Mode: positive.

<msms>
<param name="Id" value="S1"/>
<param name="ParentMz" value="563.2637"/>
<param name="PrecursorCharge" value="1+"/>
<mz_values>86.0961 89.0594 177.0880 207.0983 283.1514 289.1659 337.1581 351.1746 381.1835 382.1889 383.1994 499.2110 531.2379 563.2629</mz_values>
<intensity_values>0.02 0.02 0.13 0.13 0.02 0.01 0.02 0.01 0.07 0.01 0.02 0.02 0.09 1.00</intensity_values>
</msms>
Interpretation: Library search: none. No confident formula. Losses from the precursor: CH4O to 531.2379. By mass alone: 89.0594 C4H9O2+, 86.0961 C5H12N+. RT = 3.4 min

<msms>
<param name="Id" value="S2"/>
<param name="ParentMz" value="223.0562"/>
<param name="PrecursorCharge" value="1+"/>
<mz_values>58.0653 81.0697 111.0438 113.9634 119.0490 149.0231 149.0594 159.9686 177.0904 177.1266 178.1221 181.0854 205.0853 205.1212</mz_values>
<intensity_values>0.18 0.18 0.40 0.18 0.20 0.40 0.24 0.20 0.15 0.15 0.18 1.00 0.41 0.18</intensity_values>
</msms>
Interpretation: Best ion formula, uncertain: C9H12NaO5+. Another ion of the same compound would help confirm this. RT = 3.4 min

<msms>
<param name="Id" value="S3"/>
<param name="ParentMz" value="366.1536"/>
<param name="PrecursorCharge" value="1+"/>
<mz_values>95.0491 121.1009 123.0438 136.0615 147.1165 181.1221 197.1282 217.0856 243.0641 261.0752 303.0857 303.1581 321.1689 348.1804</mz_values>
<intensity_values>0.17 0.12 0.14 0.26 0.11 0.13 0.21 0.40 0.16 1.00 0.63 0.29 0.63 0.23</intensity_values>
<label>"C6H7O+" "C9H13+" "C7H7O2+" "" "C11H15+" "C11H17O2+" "" "C13H13O3+" "" "C14H13O5+" "C16H15O6+ loss of C2H9NO" "" "" ""</label>
</msms>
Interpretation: Best ion formula, uncertain: C18H24NO7+. A better scan would help confirm this. Estimated probability 0.81. RT = 3.4 min.
Structure candidates for C18H20O7 [M+NH4]+, most likely first: CCOC(=O)CCc1c(C)c2ccc(OCC(=O)OC)cc2oc1=O, p=0.15 | none of these, p=0.85

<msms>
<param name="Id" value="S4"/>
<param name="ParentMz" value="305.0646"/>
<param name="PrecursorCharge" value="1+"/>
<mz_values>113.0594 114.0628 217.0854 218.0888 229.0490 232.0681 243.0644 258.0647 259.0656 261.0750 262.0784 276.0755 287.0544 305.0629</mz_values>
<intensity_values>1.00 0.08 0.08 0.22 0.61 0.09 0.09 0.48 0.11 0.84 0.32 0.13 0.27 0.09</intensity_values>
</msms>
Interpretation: C15H13O7+; most likely C15H12O7 as [M+H]+. No structure assigned. RT = 3.4 min

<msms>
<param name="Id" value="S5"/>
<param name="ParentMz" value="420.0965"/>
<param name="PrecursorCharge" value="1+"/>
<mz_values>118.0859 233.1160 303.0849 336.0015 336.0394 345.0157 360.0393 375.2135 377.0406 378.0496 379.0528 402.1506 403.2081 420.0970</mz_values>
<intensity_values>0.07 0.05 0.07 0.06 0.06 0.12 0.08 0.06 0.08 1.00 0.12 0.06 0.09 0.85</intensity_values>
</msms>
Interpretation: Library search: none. No confident formula. Losses from the precursor: C3H6 to 378.0496. By mass alone: 118.0859 C5H12NO2+. RT = 3.4 min

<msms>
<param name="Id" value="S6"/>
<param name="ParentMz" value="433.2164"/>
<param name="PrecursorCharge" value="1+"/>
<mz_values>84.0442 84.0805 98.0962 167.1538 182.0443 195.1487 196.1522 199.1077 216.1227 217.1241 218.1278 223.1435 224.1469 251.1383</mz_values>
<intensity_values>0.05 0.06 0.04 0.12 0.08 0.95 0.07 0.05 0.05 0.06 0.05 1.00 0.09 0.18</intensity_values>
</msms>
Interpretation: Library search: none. Ranked ion formulas (unconfirmed): C19H33N2O9+ (81% of fragment height). By mass alone: 167.1538 C10H19N2+, 84.0805 C5H10N+. RT = 3.5 min

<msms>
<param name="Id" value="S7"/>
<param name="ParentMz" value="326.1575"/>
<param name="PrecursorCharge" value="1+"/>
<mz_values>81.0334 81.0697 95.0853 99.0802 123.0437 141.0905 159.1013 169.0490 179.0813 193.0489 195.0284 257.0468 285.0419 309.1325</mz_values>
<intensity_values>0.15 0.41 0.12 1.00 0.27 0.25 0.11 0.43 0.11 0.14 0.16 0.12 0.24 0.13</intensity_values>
<label>"C5H5O+" "C6H9+" "C7H11+" "C6H11O+" "C7H7O2+" "C8H13O2+" "C8H15O3+" "C8H9O4+" "" "C10H9O4+" "C9H7O5+" "" "" "C16H21O6+ loss of NH3"</label>
</msms>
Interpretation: [M+NH4]+ of C16H20O6; best candidate, uncertain: 11-Hydroxycurvularin, CC1CCCC(O)CC(=O)c2c(O)cc(O)cc2CC(=O)O1. Estimated probability 0.51. RT = 3.4 min.
Structure candidates for C16H20O6 [M+NH4]+, most likely first: 11-Hydroxycurvularin, CC1CCCC(O)CC(=O)c2c(O)cc(O)cc2CC(=O)O1, p=0.51 | Sumalactone A, CC(O)CC1CCCC(=O)c2c(O)cc(O)cc2CC(=O)O1, p=0.04 | Curvulone C, CC1CCCC(CC(=O)c2c(O)cc(O)cc2CC(=O)O)O1, p=0.03 | none of these, p=0.42

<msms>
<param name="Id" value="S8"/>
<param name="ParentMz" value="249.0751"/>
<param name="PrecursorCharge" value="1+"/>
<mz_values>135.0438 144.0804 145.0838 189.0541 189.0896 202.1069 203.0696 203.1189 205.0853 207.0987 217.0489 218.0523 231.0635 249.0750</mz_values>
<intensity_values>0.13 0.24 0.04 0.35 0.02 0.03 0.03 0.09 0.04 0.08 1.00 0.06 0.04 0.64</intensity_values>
<label>"C8H7O2+" "" "" "C11H9O3+ loss of C2H4O2" "" "" "" "" "C12H13O3+ loss of CO2" "" "C12H9O4+ loss of CH4O" "" "" "precursor"</label>
</msms>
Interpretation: Best ion formula, uncertain: C13H13O5+. Estimated probability 0.81. RT = 3.5 min

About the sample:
Source: Alternaria
MS platform: Q Exactive
Sample: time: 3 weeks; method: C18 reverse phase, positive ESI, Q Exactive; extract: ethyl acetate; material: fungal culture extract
Project: Chemical and Genetic Fungal Diversity
